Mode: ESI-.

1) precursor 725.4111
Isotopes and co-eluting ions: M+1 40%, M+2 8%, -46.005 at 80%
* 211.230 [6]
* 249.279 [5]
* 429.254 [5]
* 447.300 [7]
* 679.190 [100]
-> Ion formula probably C38H61O13-. This scan alone may not settle the call. Much of the strong signal is not assigned to this ion. It comes off at 95.5 min. Energy setting: 35.

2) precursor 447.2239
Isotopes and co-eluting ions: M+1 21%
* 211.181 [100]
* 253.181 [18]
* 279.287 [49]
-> The ion is C21H35O10-. This scan alone may not settle the call. Much of the strong signal is not assigned to this ion. It comes off at 95.3 min. Energy setting: 35.

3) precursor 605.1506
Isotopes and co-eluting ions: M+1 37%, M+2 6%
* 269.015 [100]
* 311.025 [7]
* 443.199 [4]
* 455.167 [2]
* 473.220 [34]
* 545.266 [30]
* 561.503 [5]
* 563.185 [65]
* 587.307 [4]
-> Ion formula probably C28H29O15-. This scan alone may not settle the call. Much of the strong signal is not assigned to this ion. It comes off at 95.5 min. Energy setting: 35.

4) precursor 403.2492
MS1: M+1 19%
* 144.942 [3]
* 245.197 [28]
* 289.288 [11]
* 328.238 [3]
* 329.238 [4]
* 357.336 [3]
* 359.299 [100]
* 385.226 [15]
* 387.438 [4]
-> Ion formula probably C24H35O5-. This scan alone may not settle the call. Much of the strong signal is not assigned to this ion. It comes off at 95.2 min. Energy setting: 35.

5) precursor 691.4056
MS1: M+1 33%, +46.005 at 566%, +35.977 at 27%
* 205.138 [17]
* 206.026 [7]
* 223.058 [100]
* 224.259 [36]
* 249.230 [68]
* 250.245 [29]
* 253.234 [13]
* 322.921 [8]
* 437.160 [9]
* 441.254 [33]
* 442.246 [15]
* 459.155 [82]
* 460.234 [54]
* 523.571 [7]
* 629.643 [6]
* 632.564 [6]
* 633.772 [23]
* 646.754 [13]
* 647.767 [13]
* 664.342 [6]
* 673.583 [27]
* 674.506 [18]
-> Ion formula probably C38H59O11-. This scan alone may not settle the call. Much of the strong signal is not assigned to this ion. It comes off at 95.7 min. Energy setting: 35.

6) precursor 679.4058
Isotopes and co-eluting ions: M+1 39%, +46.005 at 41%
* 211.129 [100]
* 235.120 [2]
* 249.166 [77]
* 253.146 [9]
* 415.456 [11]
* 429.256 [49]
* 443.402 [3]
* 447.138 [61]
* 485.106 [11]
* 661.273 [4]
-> Ion formula probably C37H59O11-. Another ion of the same compound would help confirm this. Much of the strong signal is not assigned to this ion. It comes off at 95.1 min. Energy setting: 35.

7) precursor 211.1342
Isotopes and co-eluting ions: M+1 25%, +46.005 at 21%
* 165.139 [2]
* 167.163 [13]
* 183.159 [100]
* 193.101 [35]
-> Ion formula probably C12H19O3-. This scan alone may not settle the call. Much of the strong signal is not assigned to this ion. It comes off at 95.0 min. Energy setting: 35.

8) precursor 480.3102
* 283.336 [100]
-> A weak lead: LPE 18:0, C23H48NO7P, [M-H]-. This scan alone may not settle the call. (p = 0.67) The spectrum may be mixed. It comes off at 95.4 min. Energy setting: 35.
Peak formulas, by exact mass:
283.336 = C20H43-

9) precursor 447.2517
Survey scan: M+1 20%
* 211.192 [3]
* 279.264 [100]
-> Ion formula probably C22H40O7P-. This scan alone may not settle the call. Much of the strong signal is not assigned to this ion. It comes off at 96.0 min. Energy setting: 35.

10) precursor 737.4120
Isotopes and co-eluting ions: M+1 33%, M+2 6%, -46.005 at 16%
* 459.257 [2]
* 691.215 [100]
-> Ion formula probably C39H61O13-. Another ion of the same compound would help confirm this. Much of the strong signal is not assigned to this ion. It comes off at 95.6 min. Energy setting: 35.

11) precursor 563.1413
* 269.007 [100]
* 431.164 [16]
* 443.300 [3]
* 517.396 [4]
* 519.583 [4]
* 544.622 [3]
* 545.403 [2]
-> Ion formula probably C26H27O14-. This scan alone may not settle the call. The spectrum may be mixed. It comes off at 94.0 min. Energy setting: 35.

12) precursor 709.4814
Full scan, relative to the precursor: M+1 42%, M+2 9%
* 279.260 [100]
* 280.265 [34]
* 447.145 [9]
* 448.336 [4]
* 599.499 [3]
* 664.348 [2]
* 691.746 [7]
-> Ion formula probably C40H70O8P-. This scan alone may not settle the call. Much of the strong signal is not assigned to this ion. It comes off at 95.8 min. Energy setting: 35.

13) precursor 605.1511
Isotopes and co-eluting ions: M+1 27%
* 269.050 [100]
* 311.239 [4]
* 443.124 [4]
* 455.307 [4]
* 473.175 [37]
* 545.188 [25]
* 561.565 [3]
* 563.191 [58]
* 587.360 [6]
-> Ion formula probably C28H29O15-. This scan alone may not settle the call. Much of the strong signal is not assigned to this ion. It comes off at 96.0 min. Energy setting: 35.

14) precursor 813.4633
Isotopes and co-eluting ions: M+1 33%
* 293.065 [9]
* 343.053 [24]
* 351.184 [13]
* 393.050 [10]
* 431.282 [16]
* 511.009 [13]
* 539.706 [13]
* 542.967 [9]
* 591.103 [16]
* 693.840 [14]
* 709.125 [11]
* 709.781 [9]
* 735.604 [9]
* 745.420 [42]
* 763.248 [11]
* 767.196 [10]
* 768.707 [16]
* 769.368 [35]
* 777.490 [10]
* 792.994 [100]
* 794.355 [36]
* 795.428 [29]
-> Ion formula probably C42H69O15-. Much of the strong signal is not assigned to this ion. It comes off at 96.0 min. Energy setting: 35.

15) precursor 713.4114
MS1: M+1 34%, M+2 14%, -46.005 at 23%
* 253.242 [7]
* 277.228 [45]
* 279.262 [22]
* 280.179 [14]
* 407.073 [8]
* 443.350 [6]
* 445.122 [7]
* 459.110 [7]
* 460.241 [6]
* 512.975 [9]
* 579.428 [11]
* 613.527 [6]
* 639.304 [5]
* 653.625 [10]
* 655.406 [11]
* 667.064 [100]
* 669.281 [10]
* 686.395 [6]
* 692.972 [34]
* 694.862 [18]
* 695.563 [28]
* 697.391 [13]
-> Ion formula probably C37H61O13-. This scan alone may not settle the call. Much of the strong signal is not assigned to this ion. It comes off at 96.0 min. Energy setting: 35.

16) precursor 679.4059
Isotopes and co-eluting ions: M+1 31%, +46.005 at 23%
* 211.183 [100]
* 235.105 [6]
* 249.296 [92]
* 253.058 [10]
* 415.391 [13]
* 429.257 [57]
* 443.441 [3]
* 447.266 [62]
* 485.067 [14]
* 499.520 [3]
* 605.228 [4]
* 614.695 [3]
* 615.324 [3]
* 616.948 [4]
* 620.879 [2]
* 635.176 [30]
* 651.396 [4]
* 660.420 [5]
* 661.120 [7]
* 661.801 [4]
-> Ion formula probably C37H59O11-. Another ion of the same compound would help confirm this. Much of the strong signal is not assigned to this ion. It comes off at 94.5 min. Energy setting: 35.

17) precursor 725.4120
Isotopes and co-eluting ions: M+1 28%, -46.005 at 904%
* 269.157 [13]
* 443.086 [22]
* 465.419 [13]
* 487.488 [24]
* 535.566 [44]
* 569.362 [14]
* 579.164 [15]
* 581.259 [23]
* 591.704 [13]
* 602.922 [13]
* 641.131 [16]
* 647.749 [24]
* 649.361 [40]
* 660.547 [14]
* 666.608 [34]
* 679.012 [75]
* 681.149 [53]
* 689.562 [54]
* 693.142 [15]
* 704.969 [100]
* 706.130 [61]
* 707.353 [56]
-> Ion formula probably C38H61O13-. This scan alone may not settle the call. Much of the strong signal is not assigned to this ion. It comes off at 94.4 min. Energy setting: 35.

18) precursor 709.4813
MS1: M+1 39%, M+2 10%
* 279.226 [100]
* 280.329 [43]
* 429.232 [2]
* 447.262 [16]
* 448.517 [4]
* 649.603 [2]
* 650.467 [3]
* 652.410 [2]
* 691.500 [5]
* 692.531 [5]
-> Ion formula probably C40H70O8P-. This scan alone may not settle the call. It comes off at 95.2 min. Energy setting: 35.

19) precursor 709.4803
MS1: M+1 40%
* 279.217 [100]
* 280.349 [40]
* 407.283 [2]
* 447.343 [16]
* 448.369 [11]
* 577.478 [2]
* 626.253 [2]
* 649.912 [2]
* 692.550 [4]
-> Tentatively CCCCCC=CCC=CCCCCCCCC(=O)OCC(COP(=O)(O)OC)OC(=O)CCCCCCCC=CCC=CCCCCC or a related isomer (C40H71O8P, [M-H]-). This scan alone may not settle the call. (p = 0.70). It comes off at 94.0 min. Energy setting: 35.
Peak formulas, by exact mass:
279.217 = C14H31O5-
Candidates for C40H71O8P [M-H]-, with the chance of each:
7% CCCCC=CCC=CCCCCCCCC(=O)OCC(COP(=O)(O)OCC)OC(=O)CCCCCCCC=CCC=CCCCCC
4% CCCCCC=CCC=CCCCCCCCC(=O)OCC(COP(=O)(O)OC)OC(=O)CCCCCCCC=CCC=CCCCCC
89% other

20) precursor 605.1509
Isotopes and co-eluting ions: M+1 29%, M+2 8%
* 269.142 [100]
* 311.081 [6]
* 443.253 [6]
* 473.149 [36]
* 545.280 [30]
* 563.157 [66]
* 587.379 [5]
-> The ion is C28H29O15-. This scan alone may not settle the call. Much of the strong signal is not assigned to this ion. It comes off at 94.9 min. Energy setting: 35.

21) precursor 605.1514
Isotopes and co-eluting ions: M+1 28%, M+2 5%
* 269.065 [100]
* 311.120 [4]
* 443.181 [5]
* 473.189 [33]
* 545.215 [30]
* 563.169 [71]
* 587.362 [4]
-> Ion formula probably C28H29O15-. This scan alone may not settle the call. Much of the strong signal is not assigned to this ion. It comes off at 93.7 min. Energy setting: 35.

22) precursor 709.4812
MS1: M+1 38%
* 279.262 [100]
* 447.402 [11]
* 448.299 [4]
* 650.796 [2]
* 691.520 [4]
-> Ion formula probably C40H70O8P-. This scan alone may not settle the call. Much of the strong signal is not assigned to this ion. It comes off at 94.7 min. Energy setting: 35.

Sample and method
Listed for the study as a whole: Petroselinum crispum, blank sample
Acquired on: LTQ-FT (Thermo Fisher Scientific)
Run details: organism: Petroselinum crispum; treatment: greenhouse grown; tissue: shoot
Project: LC-MS analysis of parsley
